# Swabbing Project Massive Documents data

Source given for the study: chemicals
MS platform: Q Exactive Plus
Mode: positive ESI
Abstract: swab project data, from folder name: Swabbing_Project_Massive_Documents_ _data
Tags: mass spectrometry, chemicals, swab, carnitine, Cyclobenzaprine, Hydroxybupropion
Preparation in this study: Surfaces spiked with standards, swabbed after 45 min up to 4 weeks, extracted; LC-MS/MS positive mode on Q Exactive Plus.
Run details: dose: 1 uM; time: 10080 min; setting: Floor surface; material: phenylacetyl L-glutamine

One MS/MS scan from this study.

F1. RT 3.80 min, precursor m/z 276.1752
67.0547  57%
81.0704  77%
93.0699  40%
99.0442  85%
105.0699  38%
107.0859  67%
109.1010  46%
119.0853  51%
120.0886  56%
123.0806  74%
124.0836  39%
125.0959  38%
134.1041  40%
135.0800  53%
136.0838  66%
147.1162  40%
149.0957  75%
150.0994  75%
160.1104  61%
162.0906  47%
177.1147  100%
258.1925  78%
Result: Best ion formula, uncertain: C20H22N+. This spectrum alone may not be enough to confirm it.
